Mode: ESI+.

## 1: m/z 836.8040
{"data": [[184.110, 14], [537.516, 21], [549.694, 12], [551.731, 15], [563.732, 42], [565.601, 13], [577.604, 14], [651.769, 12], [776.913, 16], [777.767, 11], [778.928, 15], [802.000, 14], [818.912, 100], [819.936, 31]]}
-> Tentative composition C53H106NO5+. A better scan would help confirm this. Elutes at 72.2 min.

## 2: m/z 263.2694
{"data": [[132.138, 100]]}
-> Tentative composition C14H35N2O2+. Estimated probability 0.74. Elutes at 63.1 min.
Assigned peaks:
  m/z 132.138 C7H18NO+

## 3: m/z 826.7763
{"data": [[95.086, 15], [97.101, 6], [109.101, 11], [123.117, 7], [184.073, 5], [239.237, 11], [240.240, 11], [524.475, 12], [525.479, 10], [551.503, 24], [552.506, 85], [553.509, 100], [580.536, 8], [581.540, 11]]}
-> Low-mass fragments fit 123.117 C9H15+, 109.101 C8H13+, 97.101 C7H13+, 95.086 C7H11+. Elutes at 70.8 min.

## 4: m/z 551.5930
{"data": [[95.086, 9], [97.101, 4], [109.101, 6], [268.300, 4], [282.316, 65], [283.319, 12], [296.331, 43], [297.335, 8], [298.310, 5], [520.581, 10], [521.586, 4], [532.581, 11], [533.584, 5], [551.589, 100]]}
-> Low-mass fragments fit 109.101 C8H13+, 97.101 C7H13+, 95.086 C7H11+. Elutes at 70.3 min.

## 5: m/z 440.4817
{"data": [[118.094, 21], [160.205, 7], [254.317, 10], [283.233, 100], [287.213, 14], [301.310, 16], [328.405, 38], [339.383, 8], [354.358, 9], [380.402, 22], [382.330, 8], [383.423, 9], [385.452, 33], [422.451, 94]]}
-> Composition C29H62NO+; not identified further. A better scan would help confirm this. Much of the strong signal is not assigned to this ion. Elutes at 68.8 min.

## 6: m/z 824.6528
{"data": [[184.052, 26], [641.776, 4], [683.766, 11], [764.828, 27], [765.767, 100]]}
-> Tentative composition C48H91NO7P+. Much of the strong signal is not assigned to this ion. Elutes at 63.0 min.

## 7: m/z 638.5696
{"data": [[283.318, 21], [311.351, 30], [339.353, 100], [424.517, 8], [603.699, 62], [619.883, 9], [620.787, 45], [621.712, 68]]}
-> Tentative composition C39H76NO5+. A better scan would help confirm this. Much of the strong signal is not assigned to this ion. Elutes at 61.3 min.

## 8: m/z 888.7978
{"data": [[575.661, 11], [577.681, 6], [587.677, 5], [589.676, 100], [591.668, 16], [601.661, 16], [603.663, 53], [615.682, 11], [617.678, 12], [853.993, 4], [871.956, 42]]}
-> Tentative composition C56H106NO6+. A better scan would help confirm this. Elutes at 70.6 min.

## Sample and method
Sample origin: Homo sapiens
Acquired on: LTQ Orbitrap Velos
Sample: time: 48 h; material: primary lung fibroblasts; treatment: icMERS-CoV infection; method: lipidomics LC-MS/MS, HSST3 column, positive mode
Title: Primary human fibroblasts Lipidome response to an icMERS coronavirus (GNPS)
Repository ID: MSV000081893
